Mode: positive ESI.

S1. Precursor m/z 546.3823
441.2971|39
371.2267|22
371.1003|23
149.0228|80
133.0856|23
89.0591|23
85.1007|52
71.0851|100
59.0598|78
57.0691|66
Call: Ion formula probably C25H56NO11+. A better scan would help confirm this. Elutes at 872 s.
Peaks: 371.2267: C16H35O9+ | 149.0228: C8H5O3+ | 133.0856: C6H13O3+ | 89.0591: C4H9O2+ | 85.1007: C6H13+ | 71.0851: C5H11+ | 57.0691: C4H9+

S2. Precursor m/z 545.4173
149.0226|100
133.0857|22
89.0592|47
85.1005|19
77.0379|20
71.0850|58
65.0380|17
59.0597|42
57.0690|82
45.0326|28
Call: Ion formula probably C32H58NaO5+. This spectrum alone may not be enough to confirm it. Elutes at 875 s.
Peaks: 149.0226: C8H5O3+ | 85.1005: C6H13+ | 77.0379: C6H5+ | 71.0850: C5H11+ | 65.0380: C5H5+ | 57.0690: C4H9+ | 45.0326: C2H5O+

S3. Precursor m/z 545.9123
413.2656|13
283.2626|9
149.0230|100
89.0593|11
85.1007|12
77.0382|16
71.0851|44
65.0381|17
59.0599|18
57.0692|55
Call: Fragments with one fitting formula: 149.0230 C8H5O3+, 71.0851 C5H11+. Elutes at 881 s.

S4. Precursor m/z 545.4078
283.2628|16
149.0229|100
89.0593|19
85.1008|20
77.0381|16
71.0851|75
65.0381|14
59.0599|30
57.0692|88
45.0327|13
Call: Fragments with one fitting formula: 85.1008 C6H13+, 71.0851 C5H11+. Elutes at 882 s.

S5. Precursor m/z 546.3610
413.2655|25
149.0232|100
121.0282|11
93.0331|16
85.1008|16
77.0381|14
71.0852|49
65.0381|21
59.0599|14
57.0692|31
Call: Fragments with one fitting formula: 149.0232 C8H5O3+, 121.0282 C7H5O2+, 93.0331 C6H5O+, 85.1008 C6H13+, 71.0852 C5H11+, 59.0599 C2H7N2+. Elutes at 881 s.

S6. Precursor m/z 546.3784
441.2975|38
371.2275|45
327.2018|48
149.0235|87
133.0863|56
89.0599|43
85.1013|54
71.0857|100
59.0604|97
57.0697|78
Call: Fragments with one fitting formula: 133.0863 C6H13O3+, 89.0599 C4H9O2+, 85.1013 C6H13+, 71.0857 C5H11+, 59.0604 C2H7N2+, 57.0697 C4H9+. Elutes at 866 s.

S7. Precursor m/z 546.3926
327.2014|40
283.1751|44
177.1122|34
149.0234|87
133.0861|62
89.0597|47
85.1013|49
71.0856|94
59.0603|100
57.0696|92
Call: Fragments with one fitting formula: 133.0861 C6H13O3+, 89.0597 C4H9O2+, 85.1013 C6H13+, 71.0856 C5H11+, 59.0603 C2H7N2+, 57.0696 C4H9+. Elutes at 863 s.

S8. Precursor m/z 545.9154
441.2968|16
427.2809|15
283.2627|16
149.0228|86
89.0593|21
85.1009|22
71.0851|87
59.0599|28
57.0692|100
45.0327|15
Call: Fragments with one fitting formula: 89.0593 C4H9O2+, 85.1009 C6H13+, 71.0851 C5H11+. Elutes at 883 s.

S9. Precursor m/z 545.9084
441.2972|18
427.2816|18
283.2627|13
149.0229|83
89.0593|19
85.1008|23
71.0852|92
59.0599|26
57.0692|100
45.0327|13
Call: Fragments with one fitting formula: 85.1008 C6H13+, 71.0852 C5H11+. Elutes at 884 s.

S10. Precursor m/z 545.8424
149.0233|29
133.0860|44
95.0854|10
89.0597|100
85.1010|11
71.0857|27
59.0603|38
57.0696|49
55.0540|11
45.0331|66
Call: Fragments with one fitting formula: 133.0860 C6H13O3+, 95.0854 C7H11+, 89.0597 C4H9O2+, 85.1010 C6H13+, 71.0857 C5H11+, 59.0603 C2H7N2+, 57.0696 C4H9+, 55.0540 C4H7+, 45.0331 C2H5O+. Elutes at 864 s.

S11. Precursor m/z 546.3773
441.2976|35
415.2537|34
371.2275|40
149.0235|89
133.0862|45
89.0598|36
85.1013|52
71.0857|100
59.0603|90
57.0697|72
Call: Fragments with one fitting formula: 133.0862 C6H13O3+, 89.0598 C4H9O2+, 85.1013 C6H13+, 71.0857 C5H11+, 59.0603 C2H7N2+, 57.0697 C4H9+. Elutes at 867 s.

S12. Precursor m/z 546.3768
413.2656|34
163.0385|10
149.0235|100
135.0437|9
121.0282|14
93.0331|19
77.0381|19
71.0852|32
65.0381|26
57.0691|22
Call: Fragments with one fitting formula: 121.0282 C7H5O2+, 93.0331 C6H5O+, 71.0852 C5H11+. Elutes at 880 s.

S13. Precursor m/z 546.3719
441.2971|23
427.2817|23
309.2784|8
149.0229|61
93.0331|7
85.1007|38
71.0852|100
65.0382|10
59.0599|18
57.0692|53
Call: Fragments with one fitting formula: 71.0852 C5H11+, 65.0382 C5H5+. Elutes at 884 s.

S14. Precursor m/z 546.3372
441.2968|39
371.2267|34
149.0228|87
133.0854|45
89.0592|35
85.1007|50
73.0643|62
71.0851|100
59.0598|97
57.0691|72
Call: No confident match or formula. Elutes at 868 s.

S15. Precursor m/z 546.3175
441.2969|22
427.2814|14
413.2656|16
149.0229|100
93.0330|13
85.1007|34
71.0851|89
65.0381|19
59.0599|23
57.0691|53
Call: Fragments with one fitting formula: 71.0851 C5H11+. Elutes at 882 s.

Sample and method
Source given for the study: Water
Study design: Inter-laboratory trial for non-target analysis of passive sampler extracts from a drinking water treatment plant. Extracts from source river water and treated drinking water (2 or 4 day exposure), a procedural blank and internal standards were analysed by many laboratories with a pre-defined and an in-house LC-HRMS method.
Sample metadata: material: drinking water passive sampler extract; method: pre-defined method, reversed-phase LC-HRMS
